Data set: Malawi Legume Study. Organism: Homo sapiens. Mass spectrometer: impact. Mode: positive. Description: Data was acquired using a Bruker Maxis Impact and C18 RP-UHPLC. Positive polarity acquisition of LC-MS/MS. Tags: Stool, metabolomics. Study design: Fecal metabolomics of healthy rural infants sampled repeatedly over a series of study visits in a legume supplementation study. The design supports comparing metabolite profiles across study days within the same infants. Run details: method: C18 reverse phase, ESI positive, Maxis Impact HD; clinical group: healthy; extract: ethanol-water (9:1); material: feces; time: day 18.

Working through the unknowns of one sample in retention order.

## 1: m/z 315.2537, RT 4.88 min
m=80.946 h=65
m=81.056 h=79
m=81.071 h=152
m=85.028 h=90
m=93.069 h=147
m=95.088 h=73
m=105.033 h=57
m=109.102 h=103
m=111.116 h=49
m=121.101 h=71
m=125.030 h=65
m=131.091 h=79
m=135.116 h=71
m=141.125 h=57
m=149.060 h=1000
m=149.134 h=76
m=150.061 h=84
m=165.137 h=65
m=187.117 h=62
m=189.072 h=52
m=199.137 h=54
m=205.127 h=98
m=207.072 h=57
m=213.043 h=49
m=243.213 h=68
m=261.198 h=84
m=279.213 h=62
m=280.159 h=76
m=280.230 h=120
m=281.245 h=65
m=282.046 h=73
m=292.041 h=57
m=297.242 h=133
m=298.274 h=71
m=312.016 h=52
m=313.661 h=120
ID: Likely formula C18H34O4 ([M+H]+, ion C18H35O4+).

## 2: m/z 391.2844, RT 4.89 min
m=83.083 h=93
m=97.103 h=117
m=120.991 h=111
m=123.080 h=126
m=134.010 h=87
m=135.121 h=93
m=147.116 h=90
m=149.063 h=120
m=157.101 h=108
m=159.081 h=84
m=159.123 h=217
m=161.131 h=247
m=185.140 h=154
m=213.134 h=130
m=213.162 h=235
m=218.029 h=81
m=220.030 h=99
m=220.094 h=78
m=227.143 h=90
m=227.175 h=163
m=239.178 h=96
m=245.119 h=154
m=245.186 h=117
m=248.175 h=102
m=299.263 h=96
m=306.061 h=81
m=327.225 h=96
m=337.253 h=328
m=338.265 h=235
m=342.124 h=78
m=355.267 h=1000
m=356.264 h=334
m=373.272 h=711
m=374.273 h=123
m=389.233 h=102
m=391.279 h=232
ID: Ion formula C24H39O4+; adduct and structure open.

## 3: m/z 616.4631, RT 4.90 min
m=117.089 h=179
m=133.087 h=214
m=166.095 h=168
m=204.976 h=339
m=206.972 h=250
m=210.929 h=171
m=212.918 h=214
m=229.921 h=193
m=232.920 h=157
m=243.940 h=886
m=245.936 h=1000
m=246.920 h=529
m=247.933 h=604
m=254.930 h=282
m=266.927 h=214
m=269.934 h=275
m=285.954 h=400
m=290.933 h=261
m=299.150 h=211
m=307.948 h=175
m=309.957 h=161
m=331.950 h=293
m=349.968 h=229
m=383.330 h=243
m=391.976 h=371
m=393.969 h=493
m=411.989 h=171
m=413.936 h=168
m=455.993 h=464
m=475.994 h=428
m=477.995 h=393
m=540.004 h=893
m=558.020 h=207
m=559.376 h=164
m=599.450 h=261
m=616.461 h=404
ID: Tentative composition C30H66NO11+. A better scan would help confirm this. Some main peaks are unassigned, so the spectrum may be mixed.

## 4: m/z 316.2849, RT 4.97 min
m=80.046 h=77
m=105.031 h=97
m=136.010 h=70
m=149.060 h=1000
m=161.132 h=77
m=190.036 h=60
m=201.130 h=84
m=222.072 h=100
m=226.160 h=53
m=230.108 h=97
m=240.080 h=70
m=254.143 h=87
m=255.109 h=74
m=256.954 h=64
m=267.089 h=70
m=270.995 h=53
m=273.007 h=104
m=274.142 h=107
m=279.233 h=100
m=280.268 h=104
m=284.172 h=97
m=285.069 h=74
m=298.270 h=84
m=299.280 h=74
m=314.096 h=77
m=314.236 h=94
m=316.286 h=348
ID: Tentative composition C18H38NO3+.

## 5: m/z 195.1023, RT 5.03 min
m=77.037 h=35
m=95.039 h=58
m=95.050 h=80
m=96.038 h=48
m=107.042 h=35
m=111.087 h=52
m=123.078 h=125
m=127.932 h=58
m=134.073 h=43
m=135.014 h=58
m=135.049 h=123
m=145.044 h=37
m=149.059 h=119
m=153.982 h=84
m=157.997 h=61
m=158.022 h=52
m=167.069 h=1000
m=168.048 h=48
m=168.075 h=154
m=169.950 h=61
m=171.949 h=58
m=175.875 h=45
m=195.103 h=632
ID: Ion formula C11H15O3+; adduct and structure open.

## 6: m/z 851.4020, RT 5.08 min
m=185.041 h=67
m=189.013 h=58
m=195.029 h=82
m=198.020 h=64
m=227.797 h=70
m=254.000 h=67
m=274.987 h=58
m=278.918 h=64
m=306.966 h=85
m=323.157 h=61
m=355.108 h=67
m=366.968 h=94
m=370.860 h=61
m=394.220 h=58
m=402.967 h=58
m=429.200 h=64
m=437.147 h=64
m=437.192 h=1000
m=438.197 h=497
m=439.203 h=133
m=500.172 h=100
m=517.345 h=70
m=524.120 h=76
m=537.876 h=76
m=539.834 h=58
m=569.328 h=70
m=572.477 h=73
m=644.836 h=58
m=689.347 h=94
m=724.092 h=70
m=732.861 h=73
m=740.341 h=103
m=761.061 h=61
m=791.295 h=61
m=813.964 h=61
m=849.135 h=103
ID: Tentative composition C48H60NaO12+. A better scan would help confirm this. (p = 0.77).
Peak formulas, by exact mass: 195.029: C9H7O5+ | 355.108: C25H16NaO+

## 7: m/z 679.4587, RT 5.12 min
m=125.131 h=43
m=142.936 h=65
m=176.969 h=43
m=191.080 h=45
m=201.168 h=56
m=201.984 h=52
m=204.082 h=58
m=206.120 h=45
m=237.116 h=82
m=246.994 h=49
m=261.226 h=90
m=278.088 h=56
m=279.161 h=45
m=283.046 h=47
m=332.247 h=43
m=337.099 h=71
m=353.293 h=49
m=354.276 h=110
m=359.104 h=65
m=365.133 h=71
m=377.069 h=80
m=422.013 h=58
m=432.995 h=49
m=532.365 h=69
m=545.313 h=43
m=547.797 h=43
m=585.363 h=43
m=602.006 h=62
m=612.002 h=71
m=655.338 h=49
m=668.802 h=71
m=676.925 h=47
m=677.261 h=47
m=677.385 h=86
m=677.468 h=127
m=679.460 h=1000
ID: Tentative composition C33H68NaO12+. Another ion of the same compound would help confirm this.

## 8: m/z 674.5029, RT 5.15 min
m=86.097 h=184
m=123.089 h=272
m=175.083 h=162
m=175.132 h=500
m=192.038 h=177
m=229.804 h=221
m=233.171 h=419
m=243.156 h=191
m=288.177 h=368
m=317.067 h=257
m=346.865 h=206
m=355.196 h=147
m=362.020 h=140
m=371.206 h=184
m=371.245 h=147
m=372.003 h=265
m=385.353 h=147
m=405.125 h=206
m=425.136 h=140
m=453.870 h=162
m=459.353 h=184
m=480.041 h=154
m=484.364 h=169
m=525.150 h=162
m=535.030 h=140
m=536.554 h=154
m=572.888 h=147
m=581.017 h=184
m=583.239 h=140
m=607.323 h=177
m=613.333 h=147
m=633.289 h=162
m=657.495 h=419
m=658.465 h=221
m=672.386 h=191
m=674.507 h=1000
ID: Tentative composition C33H72NO12+. A better scan would help confirm this. Some main peaks are unassigned, so the spectrum may be mixed.

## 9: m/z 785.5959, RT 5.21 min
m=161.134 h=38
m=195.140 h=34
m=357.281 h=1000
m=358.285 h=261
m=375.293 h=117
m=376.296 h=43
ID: Ion formula C48H81O8+; adduct and structure open. A better scan would help confirm this. (p = 0.96).
Peak formulas, by exact mass: 357.281: C24H37O2+

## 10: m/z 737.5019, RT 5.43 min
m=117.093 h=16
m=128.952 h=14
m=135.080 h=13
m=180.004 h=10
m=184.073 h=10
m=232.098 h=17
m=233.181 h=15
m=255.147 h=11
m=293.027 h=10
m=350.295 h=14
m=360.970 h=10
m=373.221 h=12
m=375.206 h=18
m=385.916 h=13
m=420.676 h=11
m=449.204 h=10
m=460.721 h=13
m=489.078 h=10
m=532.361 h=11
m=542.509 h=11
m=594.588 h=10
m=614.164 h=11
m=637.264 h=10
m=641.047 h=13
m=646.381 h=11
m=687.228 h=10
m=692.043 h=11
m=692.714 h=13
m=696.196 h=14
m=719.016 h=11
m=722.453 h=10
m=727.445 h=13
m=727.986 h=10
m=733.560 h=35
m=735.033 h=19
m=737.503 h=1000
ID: Ion formula C36H74NaO13+; adduct and structure open. Another ion of the same compound would help confirm this.

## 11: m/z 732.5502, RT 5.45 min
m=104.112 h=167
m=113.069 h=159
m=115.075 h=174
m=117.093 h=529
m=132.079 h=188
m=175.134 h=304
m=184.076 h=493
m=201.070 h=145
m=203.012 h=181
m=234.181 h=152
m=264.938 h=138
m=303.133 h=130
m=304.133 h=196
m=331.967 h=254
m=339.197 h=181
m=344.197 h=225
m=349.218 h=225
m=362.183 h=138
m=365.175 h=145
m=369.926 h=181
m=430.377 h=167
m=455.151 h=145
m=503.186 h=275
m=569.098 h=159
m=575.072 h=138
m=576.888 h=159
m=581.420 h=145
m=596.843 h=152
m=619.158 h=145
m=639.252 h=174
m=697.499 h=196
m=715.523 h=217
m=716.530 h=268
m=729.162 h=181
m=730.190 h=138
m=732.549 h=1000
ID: Mass differences fit NH3 to 715.523. Low-mass fragments fit 115.075 C6H11O2+.

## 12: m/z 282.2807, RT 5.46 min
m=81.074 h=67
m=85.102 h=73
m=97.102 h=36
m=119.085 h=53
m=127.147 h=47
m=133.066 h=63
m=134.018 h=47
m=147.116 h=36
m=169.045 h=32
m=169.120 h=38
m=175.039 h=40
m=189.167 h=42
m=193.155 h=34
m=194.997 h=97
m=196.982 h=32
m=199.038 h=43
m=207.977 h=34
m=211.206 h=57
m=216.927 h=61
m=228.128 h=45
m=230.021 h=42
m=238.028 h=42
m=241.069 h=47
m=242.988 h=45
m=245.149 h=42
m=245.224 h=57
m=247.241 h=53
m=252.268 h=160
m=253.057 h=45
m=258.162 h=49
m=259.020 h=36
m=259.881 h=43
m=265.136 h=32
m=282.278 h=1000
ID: Tentative composition C18H36NO+.

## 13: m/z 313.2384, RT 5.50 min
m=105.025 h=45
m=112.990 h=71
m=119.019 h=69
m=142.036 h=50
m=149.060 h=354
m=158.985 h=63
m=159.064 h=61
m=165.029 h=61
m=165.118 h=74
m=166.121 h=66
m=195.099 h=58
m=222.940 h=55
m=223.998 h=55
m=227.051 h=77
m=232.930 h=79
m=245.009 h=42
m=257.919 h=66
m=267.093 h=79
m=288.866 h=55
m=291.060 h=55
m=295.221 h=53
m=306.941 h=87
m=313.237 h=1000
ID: Tentative composition C18H33O4+. A better scan would help confirm this.

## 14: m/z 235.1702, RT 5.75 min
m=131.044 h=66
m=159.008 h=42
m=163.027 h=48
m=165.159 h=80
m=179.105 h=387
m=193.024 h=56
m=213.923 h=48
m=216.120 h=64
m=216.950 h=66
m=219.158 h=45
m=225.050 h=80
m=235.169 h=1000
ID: Ion formula C15H23O2+; adduct and structure open. A better scan would help confirm this.

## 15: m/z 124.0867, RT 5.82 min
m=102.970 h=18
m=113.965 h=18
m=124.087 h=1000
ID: Tentative composition C6H10N3+. A better scan would help confirm this.
